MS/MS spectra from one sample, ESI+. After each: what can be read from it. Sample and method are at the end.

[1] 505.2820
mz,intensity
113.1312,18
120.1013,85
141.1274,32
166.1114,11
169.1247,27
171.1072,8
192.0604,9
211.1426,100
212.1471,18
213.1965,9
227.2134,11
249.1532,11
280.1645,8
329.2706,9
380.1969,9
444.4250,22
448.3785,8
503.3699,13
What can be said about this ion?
Small ions: 120.1013 C5H14NO2+, 113.1312 C8H17+. tR 9.9 min.

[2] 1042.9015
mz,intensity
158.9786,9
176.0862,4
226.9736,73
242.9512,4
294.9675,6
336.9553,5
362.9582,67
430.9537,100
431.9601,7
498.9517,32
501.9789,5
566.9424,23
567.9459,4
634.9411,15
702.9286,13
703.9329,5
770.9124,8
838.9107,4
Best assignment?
Tentative composition C63H121NNaO8+. Another ion of the same compound would help confirm this. Some main peaks are unassigned, so the spectrum may be mixed. tR 20.3 min.

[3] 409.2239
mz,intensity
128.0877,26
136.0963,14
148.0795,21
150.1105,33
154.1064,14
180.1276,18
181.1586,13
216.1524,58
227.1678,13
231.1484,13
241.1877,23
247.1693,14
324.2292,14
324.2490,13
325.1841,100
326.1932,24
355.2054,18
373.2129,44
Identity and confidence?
Losses from the precursor: C6H10O5 to 247.1693. Small ions: 136.0963 C5H14NO3+. tR 2.9 min.

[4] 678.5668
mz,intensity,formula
111.0905,7,
117.1002,8,
121.0799,7,
180.0609,7,
204.1219,8,C9H18NO4+
225.2424,8,
240.1187,7,
268.2781,7,
270.2699,20,
311.2834,7,
322.1241,7,
537.5425,100,C39H69+ (loss of C2H7NO6)
538.5422,48,
551.3906,7,
635.3258,7,
663.5229,11,
676.3988,8,
676.5698,7,
What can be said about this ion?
Tentative composition C41H76NO6+. Estimated probability 0.57. tR 19.4 min.

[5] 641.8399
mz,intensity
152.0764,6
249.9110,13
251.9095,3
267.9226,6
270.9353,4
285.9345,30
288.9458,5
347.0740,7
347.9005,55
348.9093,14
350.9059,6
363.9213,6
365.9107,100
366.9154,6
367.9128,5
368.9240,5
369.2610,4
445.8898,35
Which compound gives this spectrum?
Reads as inorganic or metal-containing ion. This scan alone may not settle the call. Estimated probability 0.73. tR 4.1 min.

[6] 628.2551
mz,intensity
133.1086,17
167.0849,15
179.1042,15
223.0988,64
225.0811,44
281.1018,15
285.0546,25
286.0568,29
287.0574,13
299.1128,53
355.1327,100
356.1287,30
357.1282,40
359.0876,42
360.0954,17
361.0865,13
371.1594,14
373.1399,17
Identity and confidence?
Reads as siloxane background ion. This scan alone may not settle the call. Estimated probability 0.76. tR 12.3 min.

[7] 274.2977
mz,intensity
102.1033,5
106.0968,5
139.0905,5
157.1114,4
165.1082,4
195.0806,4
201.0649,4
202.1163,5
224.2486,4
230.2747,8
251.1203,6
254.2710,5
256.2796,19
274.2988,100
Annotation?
Small ions: 102.1033 C4H12N3+. tR 18.5 min.

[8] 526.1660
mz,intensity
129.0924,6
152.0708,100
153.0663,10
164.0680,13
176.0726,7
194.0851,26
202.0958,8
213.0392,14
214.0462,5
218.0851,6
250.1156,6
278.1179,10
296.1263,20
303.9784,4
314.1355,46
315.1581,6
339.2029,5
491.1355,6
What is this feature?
Ranked ion formulas (unconfirmed): C22H28N3O12+, score 0.09. tR 17.0 min.

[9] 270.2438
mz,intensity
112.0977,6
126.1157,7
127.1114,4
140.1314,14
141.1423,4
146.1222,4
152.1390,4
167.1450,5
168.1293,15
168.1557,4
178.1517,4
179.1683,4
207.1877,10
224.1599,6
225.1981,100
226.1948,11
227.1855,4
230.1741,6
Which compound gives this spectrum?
Tentative composition C16H32NO2+. Some main peaks are unassigned, so the spectrum may be mixed. tR 12.9 min.

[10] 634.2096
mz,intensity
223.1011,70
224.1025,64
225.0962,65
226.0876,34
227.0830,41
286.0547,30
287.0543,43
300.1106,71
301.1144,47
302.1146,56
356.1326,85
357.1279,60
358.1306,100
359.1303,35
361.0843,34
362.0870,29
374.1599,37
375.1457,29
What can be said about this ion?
Ranked ion formulas (unconfirmed): C37H32NO9+, score 0.10. tR 12.4 min.

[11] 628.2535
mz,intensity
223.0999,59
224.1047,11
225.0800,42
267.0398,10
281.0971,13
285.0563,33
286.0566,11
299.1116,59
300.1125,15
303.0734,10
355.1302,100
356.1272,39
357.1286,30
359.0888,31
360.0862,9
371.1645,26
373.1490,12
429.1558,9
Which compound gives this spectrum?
Reads as siloxane background ion. This scan alone may not settle the call. Estimated probability 0.72. tR 12.4 min.

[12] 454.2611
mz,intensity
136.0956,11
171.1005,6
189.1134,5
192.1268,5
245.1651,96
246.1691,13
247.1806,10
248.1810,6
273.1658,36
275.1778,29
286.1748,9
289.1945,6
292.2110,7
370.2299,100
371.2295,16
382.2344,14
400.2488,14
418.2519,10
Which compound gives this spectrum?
Small ions: 136.0956 C5H14NO3+. Ranked ion formulas (unconfirmed): C24H40NO5S+, score 0.25. tR 5.2 min.

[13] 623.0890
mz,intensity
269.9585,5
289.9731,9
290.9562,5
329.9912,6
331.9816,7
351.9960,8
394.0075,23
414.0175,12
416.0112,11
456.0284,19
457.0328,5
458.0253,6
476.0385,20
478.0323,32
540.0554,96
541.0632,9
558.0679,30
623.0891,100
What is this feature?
Ranked ion formulas (unconfirmed): C18H29N2O18P2+, score 0.11. tR 20.5 min.

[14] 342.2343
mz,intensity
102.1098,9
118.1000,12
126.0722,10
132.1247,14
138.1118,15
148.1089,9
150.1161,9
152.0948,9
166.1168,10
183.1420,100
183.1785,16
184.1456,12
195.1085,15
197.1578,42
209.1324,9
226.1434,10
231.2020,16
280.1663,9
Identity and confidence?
No confident match or formula. tR 9.3 min.

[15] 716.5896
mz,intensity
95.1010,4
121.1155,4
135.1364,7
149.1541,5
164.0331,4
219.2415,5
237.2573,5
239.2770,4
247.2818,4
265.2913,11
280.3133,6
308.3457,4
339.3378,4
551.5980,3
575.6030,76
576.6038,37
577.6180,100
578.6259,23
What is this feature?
Ranked ion formulas (unconfirmed): C41H83NO6P+, score 0.14. tR 11.7 min.

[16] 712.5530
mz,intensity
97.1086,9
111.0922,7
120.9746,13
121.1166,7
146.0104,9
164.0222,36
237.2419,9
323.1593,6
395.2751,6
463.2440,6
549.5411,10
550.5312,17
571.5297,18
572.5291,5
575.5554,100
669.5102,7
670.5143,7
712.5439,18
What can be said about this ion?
Losses from the precursor: C2H8NO4P to 571.5297. Small ions: 111.0922 C6H11N2+. tR 19.3 min.

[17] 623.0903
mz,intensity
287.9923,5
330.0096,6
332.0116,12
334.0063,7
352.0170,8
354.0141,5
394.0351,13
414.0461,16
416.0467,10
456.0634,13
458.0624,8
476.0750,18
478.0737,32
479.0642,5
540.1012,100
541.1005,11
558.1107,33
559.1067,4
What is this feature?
Ranked ion formulas (unconfirmed): C18H29N2O18P2+, score 0.08. tR 14.3 min.

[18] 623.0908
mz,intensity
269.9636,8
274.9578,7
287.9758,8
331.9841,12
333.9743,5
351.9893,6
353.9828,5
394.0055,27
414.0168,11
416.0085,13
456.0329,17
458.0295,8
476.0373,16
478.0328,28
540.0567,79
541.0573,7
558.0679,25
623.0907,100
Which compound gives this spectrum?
Ranked ion formulas (unconfirmed): C18H29N2O18P2+, score 0.10. tR 20.5 min.

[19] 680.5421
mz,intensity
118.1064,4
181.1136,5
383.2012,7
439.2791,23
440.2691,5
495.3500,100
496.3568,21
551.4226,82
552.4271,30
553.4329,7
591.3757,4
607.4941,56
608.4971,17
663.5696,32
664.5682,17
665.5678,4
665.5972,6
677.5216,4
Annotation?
Ranked ion formulas (unconfirmed): C47H70NO2+, score 0.23. tR 12.8 min.

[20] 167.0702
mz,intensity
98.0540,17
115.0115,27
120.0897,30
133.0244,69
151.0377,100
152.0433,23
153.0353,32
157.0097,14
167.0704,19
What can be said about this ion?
Tentative composition C9H11O3+. Some main peaks are unassigned, so the spectrum may be mixed. tR 18.6 min.

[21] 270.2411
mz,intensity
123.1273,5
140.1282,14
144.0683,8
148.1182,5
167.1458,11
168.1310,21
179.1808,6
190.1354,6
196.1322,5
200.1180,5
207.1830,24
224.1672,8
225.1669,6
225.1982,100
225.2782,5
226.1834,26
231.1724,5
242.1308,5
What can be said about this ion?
Tentative composition C16H32NO2+. This scan alone may not settle the call. Some main peaks are unassigned, so the spectrum may be mixed. tR 12.6 min.

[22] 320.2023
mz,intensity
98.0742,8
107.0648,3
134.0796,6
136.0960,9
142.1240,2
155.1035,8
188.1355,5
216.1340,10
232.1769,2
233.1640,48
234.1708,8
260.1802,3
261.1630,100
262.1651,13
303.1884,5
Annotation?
Small ions: 136.0960 C5H14NO3+, 134.0796 C5H12NO3+. tR 6.1 min.

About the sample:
Study organism: Colostethus panamansis
MS platform: maXis
Study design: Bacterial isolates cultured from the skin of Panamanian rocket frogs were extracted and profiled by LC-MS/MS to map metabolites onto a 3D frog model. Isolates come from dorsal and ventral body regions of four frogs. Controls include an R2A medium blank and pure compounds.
Medium: R2A broth
Setting: dorsal skin
Extract: ethyl acetate
Title: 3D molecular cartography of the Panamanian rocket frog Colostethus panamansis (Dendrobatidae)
